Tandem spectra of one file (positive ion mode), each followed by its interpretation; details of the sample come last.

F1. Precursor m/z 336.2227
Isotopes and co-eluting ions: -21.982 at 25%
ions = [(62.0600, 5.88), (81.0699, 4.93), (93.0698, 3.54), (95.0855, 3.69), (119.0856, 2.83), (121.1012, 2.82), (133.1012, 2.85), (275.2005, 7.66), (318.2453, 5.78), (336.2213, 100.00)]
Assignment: Tentative composition C18H32NaO4+. The selected precursor is its M+1 isotope peak. (p = 0.53). Eluted at 250 s. Collision energy 30.

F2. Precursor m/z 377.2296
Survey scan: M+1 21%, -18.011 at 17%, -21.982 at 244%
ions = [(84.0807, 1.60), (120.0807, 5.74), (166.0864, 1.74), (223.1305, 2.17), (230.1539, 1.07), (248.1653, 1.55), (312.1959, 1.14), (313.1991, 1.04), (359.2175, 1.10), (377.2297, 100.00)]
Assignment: Fragments with one fitting formula: 166.0864 C9H12NO2+, 120.0807 C8H10N+, 84.0807 C5H10N+. Possible markers: 120.0807 (phenylalanine immonium), 84.0807 (lysine or pipecolate immonium). Eluted at 244 s. Collision energy 30.

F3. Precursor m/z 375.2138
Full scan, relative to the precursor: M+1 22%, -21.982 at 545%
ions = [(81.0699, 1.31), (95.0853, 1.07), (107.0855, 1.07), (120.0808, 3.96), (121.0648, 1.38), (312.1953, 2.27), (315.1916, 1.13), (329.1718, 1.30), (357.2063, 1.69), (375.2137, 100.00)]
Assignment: Precursor loses C2H6O to 329.1718. Fragments with one fitting formula: 121.0648 C8H9O+, 120.0808 C8H10N+, 107.0855 C8H11+, 95.0853 C7H11+, 81.0699 C6H9+. Possible markers: 120.0808 (phenylalanine immonium). Eluted at 247 s. Collision energy 30.

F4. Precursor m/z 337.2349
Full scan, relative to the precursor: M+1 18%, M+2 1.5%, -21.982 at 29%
ions = [(62.0600, 3.31), (81.0700, 2.86, "C6H9+"), (93.0699, 1.37, "C7H9+"), (95.0856, 2.18, "C7H11+"), (107.0856, 1.50, "C8H11+"), (109.1013, 1.52, "C8H13+"), (121.1011, 1.61, "C9H13+"), (319.2241, 2.64, "C18H32NaO3+"), (320.2649, 2.94), (337.2350, 100.00, "precursor")]
Assignment: Tentative composition C18H34NaO4+. The call may need more than this one scan. (p = 0.58). Eluted at 244 s. Collision energy 30.

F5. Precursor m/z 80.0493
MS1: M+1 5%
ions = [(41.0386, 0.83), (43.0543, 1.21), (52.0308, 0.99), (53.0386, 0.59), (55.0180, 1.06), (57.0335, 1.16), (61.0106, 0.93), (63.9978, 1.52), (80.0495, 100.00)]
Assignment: Tentative composition C5H6N+. Eluted at 232 s. Collision energy 30.

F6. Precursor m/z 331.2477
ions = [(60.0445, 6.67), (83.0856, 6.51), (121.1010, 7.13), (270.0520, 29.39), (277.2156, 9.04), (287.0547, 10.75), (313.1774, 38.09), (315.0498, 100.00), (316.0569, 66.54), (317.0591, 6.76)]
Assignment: Composition C18H35O5+; not identified further. This ion alone may not settle the call. The spectrum may be mixed. Eluted at 238 s. Collision energy 30.

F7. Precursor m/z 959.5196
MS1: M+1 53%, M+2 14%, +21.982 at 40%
ions = [(109.1011, 20.00, "C8H13+"), (129.0545, 20.32, "C6H9O3+"), (141.0182, 54.59, "C6H5O4+"), (149.1324, 15.91, "C11H17+"), (203.1793, 18.24, "C15H23+"), (421.3462, 52.34, "C30H45O+"), (439.3570, 92.63, "C30H47O2+"), (457.3676, 100.00, "C30H49O3+"), (458.3702, 17.04), (615.3881, 19.76, "C36H55O8+")]
Assignment: [M+H]+ of C48H78O19; a weak lead is soyasaponin A3, CC1OC(OC2C(OC3C(OC4CCC5(C)C(CCC6(C)C5CC=C5C7CC(C)(C)C(O)C(O)C7(C)CCC56C)C4(C)CO)OC(C(=O)O)C(O)C3O)OC(CO)C(O)C2O)C(O)C(O)C1O or something close to it. (p = 0.52). Eluted at 234 s. Collision energy 30.
Ranked candidates for C48H78O19 [M+H]+: 20% CC1OC(OC2C(OC3C(OC4CCC5(C)C(CCC6(C)C5CC=C5C7CC(C)(CO)CC(O)C7(C)CCC56C)C4(C)CO)OC(C(=O)O)C(O)C3O)OC(CO)C(O)C2O)C(O)C(O)C1O; 10% soyasaponin A3, CC1OC(OC2C(OC3C(OC4CCC5(C)C(CCC6(C)C5CC=C5C7CC(C)(C)C(O)C(O)C7(C)CCC56C)C4(C)CO)OC(C(=O)O)C(O)C3O)OC(CO)C(O)C2O)C(O)C(O)C1O; 70% none of these

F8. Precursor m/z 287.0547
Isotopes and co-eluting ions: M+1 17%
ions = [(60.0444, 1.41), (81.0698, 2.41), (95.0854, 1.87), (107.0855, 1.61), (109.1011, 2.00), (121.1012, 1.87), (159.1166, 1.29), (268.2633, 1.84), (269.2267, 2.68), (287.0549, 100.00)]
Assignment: Fragments with one fitting formula: 81.0698 C6H9+, 60.0444 C2H6NO+. Eluted at 245 s. Collision energy 30.

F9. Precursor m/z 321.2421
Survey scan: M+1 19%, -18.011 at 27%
ions = [(60.0443, 33.28), (81.0699, 25.44, "C6H9+"), (83.0855, 22.08, "C6H11+"), (95.0854, 17.35, "C7H11+"), (107.0854, 22.07, "C8H11+"), (109.0648, 18.81, "C7H9O+"), (133.1012, 18.30, "C10H13+"), (149.0962, 17.09, "C10H13O+"), (275.2006, 100.00, "C18H27O2+"), (321.2431, 43.09, "precursor")]
Assignment: A weak lead: FA 18:4;O ethyl ester, C20H32O3, [M+H]+. (p = 0.67). Eluted at 247 s. Collision energy 30.

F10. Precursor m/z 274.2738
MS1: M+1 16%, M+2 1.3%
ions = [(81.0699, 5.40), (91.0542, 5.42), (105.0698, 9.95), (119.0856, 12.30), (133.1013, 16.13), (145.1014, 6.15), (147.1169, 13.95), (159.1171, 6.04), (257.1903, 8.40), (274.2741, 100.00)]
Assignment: Composition C16H36NO2+; not identified further. Eluted at 246 s. Collision energy 30.

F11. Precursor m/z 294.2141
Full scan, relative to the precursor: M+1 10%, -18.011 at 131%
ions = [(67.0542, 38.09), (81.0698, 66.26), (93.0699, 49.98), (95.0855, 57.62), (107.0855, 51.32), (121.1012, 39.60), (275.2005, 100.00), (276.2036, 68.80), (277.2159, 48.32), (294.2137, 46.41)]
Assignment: Composition C18H29O3+; not identified further. The selected precursor is its M+1 isotope peak. (p = 0.97). Eluted at 246 s. Collision energy 30.

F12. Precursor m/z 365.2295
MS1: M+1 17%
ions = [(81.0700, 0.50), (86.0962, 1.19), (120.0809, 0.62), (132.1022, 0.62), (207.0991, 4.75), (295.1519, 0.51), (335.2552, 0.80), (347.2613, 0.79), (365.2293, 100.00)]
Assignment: Fragments with one fitting formula: 132.1022 C6H14NO2+, 120.0809 C8H10N+, 86.0962 C5H12N+, 81.0700 C6H9+. Possible markers: 86.0962 (leucine or isoleucine immonium). Eluted at 238 s. Collision energy 30.

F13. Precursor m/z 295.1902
ions = [(67.0542, 37.84, "C5H7+"), (71.0855, 31.79, "C5H11+"), (81.0698, 41.31, "C6H9+"), (95.0854, 38.55, "C7H11+"), (107.0854, 31.84, "C8H11+"), (109.1011, 30.69, "C8H13+"), (121.1012, 29.32, "C9H13+"), (137.0597, 40.55, "C8H9O2+"), (277.1798, 28.00, "C17H25O3+"), (277.2163, 100.00)]
Assignment: Composition C17H27O4+; not identified further. (p = 0.99) The spectrum may be mixed. Eluted at 239 s. Collision energy 30.

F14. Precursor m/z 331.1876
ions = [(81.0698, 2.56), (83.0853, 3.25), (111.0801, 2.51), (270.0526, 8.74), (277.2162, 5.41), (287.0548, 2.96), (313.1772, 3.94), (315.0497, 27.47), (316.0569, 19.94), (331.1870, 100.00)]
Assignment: Tentative composition C18H28NaO4+. May be an in-source fragment. The spectrum may be mixed. Eluted at 233 s. Collision energy 30.

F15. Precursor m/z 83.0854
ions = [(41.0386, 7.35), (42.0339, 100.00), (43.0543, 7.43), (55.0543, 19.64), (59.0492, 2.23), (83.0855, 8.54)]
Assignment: Composition C6H11+; not identified further. Some main peaks are unassigned, so the spectrum may be mixed. Eluted at 242 s. Collision energy 30.

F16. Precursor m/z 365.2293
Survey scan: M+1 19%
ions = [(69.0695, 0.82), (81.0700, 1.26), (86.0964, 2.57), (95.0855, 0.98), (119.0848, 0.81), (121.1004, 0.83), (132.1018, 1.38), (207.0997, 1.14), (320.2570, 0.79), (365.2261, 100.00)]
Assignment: Fragments with one fitting formula: 132.1018 C6H14NO2+, 95.0855 C7H11+, 86.0964 C5H12N+, 81.0700 C6H9+, 69.0695 C5H9+. Possible markers: 86.0964 (leucine or isoleucine immonium). Eluted at 241 s. Collision energy 30.

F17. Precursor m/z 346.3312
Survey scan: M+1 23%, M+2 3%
ions = [(57.0700, 0.68), (70.0650, 1.10), (88.0756, 3.86, "C4H10NO+"), (102.0913, 2.19, "C5H12NO+"), (109.1009, 0.55), (284.2949, 27.47, "C18H38NO+"), (285.2980, 3.30), (328.3207, 2.15, "C20H42NO2+"), (346.3315, 100.00, "precursor")]
Assignment: [M+H]+ of C20H43NO3; a weak lead is 2-[2-(2-hydroxyethoxy)ethyl-tetradecylamino]ethanol, CCCCCCCCCCCCCCN(CCO)CCOCCO or something close to it. (p = 0.54). Eluted at 243 s. Collision energy 30.
Ranked candidates for C20H43NO3 [M+H]+: 54% 2-[2-(2-hydroxyethoxy)ethyl-tetradecylamino]ethanol, CCCCCCCCCCCCCCN(CCO)CCOCCO; 46% none of these

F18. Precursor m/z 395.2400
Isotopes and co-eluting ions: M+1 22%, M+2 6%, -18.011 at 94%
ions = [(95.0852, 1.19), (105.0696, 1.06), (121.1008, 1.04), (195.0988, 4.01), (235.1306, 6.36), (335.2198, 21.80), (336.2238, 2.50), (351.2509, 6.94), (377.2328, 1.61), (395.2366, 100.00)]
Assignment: Ranked ion formulas (unconfirmed): C20H36NaO6+ 0.15. Precursor loses CO2 to 351.2509, C2H4O2 to 335.2198. Fragments with one fitting formula: 95.0852 C7H11+. Eluted at 247 s. Collision energy 30.

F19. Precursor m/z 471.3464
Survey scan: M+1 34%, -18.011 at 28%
ions = [(58.0651, 81.20), (95.0855, 64.16, "C7H11+"), (109.1011, 55.76, "C8H13+"), (121.1011, 35.84, "C9H13+"), (135.1166, 35.23, "C10H15+"), (149.1325, 35.25, "C11H17+"), (203.1794, 36.08, "C15H23+"), (333.2036, 100.00), (453.3376, 83.69, "C30H45O3+"), (471.3446, 66.55, "precursor")]
Assignment: Composition C30H47O4+; not identified further. (p = 1.00). Eluted at 248 s. Collision energy 30.

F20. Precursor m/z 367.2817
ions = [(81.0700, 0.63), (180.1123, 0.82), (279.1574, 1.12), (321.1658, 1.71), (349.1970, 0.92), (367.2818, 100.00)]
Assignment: Tentative composition C20H40NaO4+. A better scan would help confirm this. The spectrum may be mixed. Eluted at 230 s. Collision energy 30.

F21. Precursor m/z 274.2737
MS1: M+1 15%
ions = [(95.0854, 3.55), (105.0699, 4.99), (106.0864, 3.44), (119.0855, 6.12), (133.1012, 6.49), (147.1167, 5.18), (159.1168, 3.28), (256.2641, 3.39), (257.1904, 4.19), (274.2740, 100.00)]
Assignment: Composition C16H36NO2+; not identified further. Eluted at 240 s. Collision energy 30.

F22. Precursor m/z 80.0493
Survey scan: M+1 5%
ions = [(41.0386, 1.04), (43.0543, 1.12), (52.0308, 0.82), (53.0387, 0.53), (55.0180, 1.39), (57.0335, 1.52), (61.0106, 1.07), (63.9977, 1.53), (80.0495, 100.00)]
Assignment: Tentative composition C5H6N+. Eluted at 245 s. Collision energy 30.

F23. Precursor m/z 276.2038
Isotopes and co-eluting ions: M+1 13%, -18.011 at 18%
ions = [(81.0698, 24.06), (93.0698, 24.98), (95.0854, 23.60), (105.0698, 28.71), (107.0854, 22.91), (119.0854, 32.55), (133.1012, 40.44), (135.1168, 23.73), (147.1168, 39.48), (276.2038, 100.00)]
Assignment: Composition C18H27O2+; not identified further. The selected precursor is its M+1 isotope peak. (p = 0.96). Eluted at 245 s. Collision energy 30.

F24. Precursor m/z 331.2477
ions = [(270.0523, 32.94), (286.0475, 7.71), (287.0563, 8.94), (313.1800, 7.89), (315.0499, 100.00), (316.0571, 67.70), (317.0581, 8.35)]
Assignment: Tentative composition C18H35O5+. This ion alone may not settle the call. The spectrum may be mixed. Eluted at 232 s. Collision energy 30.

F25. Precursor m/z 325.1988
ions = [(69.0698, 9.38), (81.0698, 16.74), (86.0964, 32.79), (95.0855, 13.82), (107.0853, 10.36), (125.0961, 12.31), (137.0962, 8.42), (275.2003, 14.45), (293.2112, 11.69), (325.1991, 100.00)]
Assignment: Fragments with one fitting formula: 125.0961 C8H13O+, 107.0853 C8H11+, 95.0855 C7H11+, 86.0964 C5H12N+, 81.0698 C6H9+, 69.0698 C5H9+. Possible markers: 86.0964 (leucine or isoleucine immonium). The spectrum may be mixed. Eluted at 245 s. Collision energy 30.

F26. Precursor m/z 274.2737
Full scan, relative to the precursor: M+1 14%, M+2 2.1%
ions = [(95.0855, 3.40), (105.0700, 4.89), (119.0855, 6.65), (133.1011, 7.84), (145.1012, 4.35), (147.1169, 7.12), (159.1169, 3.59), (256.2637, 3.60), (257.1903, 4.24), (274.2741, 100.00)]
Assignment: Composition C16H36NO2+; not identified further. Eluted at 233 s. Collision energy 30.

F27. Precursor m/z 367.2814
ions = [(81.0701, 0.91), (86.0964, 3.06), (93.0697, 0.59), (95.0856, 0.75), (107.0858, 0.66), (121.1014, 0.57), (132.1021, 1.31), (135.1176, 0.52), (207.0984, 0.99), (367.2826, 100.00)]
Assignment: Fragments with one fitting formula: 132.1021 C6H14NO2+, 121.1014 C9H13+, 107.0858 C8H11+, 95.0856 C7H11+, 93.0697 C7H9+, 86.0964 C5H12N+, 81.0701 C6H9+. Possible markers: 86.0964 (leucine or isoleucine immonium). The spectrum may be mixed. Eluted at 243 s. Collision energy 30.

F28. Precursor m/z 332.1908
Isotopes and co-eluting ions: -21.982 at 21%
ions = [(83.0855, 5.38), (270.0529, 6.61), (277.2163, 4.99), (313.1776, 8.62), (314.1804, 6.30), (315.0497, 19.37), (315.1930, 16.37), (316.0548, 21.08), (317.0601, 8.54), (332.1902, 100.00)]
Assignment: Precursor loses H2O to 314.1804. Fragments with one fitting formula: 83.0855 C6H11+. Eluted at 237 s. Collision energy 30.

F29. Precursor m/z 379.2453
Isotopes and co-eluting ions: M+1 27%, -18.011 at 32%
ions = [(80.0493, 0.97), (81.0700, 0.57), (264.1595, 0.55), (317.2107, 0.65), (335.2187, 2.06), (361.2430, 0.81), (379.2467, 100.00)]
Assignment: Composition C20H36NaO5+; not identified further. This ion alone may not settle the call. Eluted at 241 s. Collision energy 30.

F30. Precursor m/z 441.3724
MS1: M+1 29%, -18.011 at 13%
ions = [(95.0855, 50.39, "C7H11+"), (109.1012, 48.46, "C8H13+"), (121.1011, 35.18, "C9H13+"), (135.1168, 38.18, "C10H15+"), (175.1482, 39.43, "C13H19+"), (193.1587, 76.71, "C13H21O+"), (211.1694, 34.96, "C13H23O2+"), (229.1951, 31.25, "C17H25+"), (231.2108, 47.36, "C17H27+"), (441.3725, 100.00, "precursor")]
Assignment: Likely formula C30H48O2 ([M+H]+, ion C30H49O2+). Class: Prenol lipids. (p = 0.79). Eluted at 231 s. Collision energy 30.
Ranked candidates for C30H48O2 [M+H]+: 8% allobetulone, CC1(C)CCC23CCC4(C)C(CCC5C6(C)CCC(=O)C(C)(C)C6CCC54C)C2C1OC3; 6% Canophyllal, CC1C(=O)CCC2C1(C)CCC1C2(C)CCC2(C)C3CC(C)(C)CCC3(C=O)CCC12C; 86% none of these

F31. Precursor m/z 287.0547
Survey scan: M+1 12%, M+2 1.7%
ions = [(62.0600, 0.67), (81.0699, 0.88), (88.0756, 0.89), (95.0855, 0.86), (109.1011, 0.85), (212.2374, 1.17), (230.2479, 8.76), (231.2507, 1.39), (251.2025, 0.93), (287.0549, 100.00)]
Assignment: Tentative composition C15H11O6+. This ion alone may not settle the call. Eluted at 231 s. Collision energy 30.

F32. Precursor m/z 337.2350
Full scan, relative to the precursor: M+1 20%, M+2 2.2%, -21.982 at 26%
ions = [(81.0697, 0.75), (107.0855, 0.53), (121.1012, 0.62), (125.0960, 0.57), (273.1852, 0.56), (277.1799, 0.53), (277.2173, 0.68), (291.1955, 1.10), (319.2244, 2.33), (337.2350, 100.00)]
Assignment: Precursor loses H2O to 319.2244. Fragments with one fitting formula: 125.0960 C8H13O+, 121.1012 C9H13+, 107.0855 C8H11+, 81.0697 C6H9+. Eluted at 243 s. Collision energy 30.

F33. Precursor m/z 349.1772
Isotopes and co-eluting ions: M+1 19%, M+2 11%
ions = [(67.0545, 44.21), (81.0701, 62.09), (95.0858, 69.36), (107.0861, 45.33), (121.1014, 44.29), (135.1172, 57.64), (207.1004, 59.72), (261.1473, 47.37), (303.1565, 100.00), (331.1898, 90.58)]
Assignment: Fragments with one fitting formula: 135.1172 C10H15+, 121.1014 C9H13+, 95.0858 C7H11+, 81.0701 C6H9+, 67.0545 C5H7+. Eluted at 246 s. Collision energy 30.

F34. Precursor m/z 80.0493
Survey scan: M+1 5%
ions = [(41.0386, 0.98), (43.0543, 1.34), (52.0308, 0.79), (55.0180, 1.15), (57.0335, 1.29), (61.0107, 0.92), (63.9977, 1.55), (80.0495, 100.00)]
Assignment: Tentative composition C5H6N+. Eluted at 238 s. Collision energy 30.

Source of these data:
Source: Medicago sativa (alfalfa silage)
MS platform: Thermo Orbitrap Exploris 120
Treatment: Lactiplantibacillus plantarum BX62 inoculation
Material: alfalfa silage
Method: positive mode
This injection: chromatography: Reversed phase; Phenomenex Kinetex HILIC (50 x 2.1 mm, 2.6 μm); factor: BX62 inoculation
Dataset: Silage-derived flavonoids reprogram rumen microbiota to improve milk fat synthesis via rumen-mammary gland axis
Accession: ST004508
